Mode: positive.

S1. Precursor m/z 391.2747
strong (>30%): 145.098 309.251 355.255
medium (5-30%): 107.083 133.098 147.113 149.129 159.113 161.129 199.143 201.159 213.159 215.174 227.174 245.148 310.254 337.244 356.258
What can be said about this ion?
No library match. Formula: undetermined. Losses from the precursor: 2 H2O to 355.255, 3 H2O to 337.244. Elutes at 336 s.

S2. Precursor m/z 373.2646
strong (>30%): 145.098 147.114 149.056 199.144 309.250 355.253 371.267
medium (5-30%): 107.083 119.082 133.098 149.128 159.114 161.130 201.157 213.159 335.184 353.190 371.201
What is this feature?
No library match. Formula: undetermined. Losses from the precursor: H2O to 355.253, CH2O2 + H2O to 309.250. Elutes at 337 s.

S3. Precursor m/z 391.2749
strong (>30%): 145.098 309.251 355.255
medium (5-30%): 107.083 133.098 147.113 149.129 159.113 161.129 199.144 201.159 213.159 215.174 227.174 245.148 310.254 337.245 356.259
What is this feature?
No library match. Formula candidates: C18H39N4O3S+ (91% of fragment height). Losses from the precursor: 2 H2O to 355.255, 3 H2O to 337.245. Elutes at 338 s.

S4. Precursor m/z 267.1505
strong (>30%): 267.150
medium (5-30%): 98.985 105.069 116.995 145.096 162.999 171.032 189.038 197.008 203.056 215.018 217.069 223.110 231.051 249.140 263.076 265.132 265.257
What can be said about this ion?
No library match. Formula: undetermined. Losses from the precursor: H2O to 249.140. Small ions: 145.096 C6H13N2O2+. Elutes at 342 s.

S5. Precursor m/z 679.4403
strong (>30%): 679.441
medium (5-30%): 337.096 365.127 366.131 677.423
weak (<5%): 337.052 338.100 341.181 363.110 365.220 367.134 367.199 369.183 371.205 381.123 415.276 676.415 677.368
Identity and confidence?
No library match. Formula candidates: C38H63O10+ (87% of fragment height). Elutes at 353 s.

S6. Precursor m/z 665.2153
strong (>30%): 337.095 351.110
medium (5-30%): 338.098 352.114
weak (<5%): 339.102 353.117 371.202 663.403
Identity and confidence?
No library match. Formula candidates: C42H33O8+ (97% of fragment height). Elutes at 379 s.

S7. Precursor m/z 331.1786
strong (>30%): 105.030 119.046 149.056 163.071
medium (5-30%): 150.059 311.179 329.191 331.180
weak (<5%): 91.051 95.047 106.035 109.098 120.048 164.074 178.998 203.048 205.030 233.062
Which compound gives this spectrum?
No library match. Formula candidates: C15H28N2O4P+ (73% of fragment height). Elutes at 381 s.

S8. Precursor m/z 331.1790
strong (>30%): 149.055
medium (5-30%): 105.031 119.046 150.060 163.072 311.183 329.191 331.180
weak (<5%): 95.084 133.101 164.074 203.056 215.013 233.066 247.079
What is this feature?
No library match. Formula candidates: C15H28N2O4P+ (68% of fragment height). Elutes at 383 s.

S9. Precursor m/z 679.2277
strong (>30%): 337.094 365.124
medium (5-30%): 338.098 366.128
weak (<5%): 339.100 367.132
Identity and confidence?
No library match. Formula candidates: C32H39O16+ (100% of fragment height). Elutes at 391 s.

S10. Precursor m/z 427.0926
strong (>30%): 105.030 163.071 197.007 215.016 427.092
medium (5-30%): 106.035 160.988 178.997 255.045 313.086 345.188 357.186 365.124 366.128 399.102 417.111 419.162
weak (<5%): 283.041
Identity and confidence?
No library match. Formula candidates: C16H19N4O8S+ (80% of fragment height). Elutes at 393 s.

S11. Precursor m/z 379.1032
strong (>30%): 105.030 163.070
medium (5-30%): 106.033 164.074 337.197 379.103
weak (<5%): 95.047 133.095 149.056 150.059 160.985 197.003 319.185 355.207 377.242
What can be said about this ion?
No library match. Formula: undetermined. Elutes at 398 s.

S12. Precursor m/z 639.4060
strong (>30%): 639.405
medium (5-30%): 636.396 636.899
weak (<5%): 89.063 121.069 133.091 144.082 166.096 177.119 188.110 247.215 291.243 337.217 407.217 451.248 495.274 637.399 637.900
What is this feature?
Tentative composition C33H60NaO10+. Another ion of the same compound would help confirm this. Elutes at 416 s.

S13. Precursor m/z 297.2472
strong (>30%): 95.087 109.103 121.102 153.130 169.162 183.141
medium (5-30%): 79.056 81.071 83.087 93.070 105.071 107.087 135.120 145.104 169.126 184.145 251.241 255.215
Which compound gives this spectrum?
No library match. Formula: undetermined. Losses from the precursor: CH2O2 to 251.241. Small ions: 109.103 C8H13+, 107.087 C8H11+, 95.087 C7H11+, 83.087 C6H11+, 81.071 C6H9+, 79.056 C6H7+. Elutes at 423 s.

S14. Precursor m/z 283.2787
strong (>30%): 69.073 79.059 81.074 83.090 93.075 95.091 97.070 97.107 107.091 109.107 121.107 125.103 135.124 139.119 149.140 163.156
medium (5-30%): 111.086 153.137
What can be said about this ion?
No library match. Formula: undetermined. Elutes at 428 s.

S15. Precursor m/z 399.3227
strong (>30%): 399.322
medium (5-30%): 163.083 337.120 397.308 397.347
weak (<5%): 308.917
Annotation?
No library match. Formula candidates: C22H43N2O4+ (51% of fragment height). Elutes at 491 s.

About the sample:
Organism: Homo sapiens
MS platform: impact
Preparation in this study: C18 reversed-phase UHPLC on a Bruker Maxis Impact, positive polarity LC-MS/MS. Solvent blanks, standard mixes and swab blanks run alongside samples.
Material: Urine
Method: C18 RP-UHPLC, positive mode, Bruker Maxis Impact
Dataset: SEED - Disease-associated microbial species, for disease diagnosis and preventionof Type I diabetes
